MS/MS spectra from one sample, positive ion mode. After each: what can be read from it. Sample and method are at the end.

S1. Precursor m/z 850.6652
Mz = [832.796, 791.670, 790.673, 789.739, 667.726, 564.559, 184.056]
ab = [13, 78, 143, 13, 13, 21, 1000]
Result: Ion formula probably C50H93NO7P+. This scan alone may not settle the call. Eluted at 23.1 min.

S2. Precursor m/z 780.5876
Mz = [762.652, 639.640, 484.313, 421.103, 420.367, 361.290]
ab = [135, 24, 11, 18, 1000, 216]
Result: Ion formula probably C45H83NO7P+. This scan alone may not settle the call. Eluted at 23.1 min.

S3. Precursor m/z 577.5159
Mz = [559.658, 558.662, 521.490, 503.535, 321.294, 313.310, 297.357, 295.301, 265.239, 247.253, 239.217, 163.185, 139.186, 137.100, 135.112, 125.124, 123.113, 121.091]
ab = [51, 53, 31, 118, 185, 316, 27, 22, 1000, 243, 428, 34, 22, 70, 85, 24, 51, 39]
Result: Ion formula C37H69O4+; adduct and structure open. This scan alone may not settle the call. Eluted at 23.3 min.

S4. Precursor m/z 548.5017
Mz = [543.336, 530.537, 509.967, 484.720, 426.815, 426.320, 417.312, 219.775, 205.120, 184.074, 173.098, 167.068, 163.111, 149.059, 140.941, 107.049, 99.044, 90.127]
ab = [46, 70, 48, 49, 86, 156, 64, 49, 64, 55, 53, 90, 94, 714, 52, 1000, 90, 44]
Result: [M+NH4]+ of C35H62O3; probably Irganox 1076, CCCCCCCCCCCCCCCCCCOC(=O)CCc1cc(C(C)(C)C)c(O)c(C(C)(C)C)c1 or a near isomer. Class: Fatty Acyls. This scan alone may not settle the call. (p = 0.78). Eluted at 23.5 min.
Assigned peaks: 99.044 C5H7O2+; 107.049 C7H7O+; 149.059 C9H9O2+; 163.111 C11H15O+
Ranked candidates for C35H62O3 [M+NH4]+: 0.78 Irganox 1076, CCCCCCCCCCCCCCCCCCOC(=O)CCc1cc(C(C)(C)C)c(O)c(C(C)(C)C)c1; 0.22 other

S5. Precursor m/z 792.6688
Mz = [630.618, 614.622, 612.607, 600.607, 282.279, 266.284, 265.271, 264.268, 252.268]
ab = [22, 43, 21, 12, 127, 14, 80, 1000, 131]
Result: Likely the lipid HexCer 42:2;O2 (C48H91NO8, [M+H-H2O]+). (p = 0.82). Eluted at 23.5 min.
Assigned peaks: 252.268 C17H34N+; 264.268 C18H34N+; 282.279 C18H36NO+; 614.622 C42H80NO+

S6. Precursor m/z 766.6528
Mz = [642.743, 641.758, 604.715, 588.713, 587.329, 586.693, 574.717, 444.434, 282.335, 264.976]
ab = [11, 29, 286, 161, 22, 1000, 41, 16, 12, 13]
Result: Ion formula C46H88NO7+; adduct and structure open. This scan alone may not settle the call. Much of the strong signal is not assigned to this ion. Eluted at 23.6 min.

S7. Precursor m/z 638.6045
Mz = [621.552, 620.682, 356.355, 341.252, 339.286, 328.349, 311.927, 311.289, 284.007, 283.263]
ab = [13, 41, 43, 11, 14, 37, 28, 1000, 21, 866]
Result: Ion formula probably C40H80NO4+. This scan alone may not settle the call. Eluted at 23.7 min.

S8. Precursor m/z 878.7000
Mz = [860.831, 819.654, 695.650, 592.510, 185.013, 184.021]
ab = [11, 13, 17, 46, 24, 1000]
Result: Ion formula probably C52H97NO7P+. This scan alone may not settle the call. Much of the strong signal is not assigned to this ion. Eluted at 23.9 min.

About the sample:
MS platform: LTQ Velos ETD
Study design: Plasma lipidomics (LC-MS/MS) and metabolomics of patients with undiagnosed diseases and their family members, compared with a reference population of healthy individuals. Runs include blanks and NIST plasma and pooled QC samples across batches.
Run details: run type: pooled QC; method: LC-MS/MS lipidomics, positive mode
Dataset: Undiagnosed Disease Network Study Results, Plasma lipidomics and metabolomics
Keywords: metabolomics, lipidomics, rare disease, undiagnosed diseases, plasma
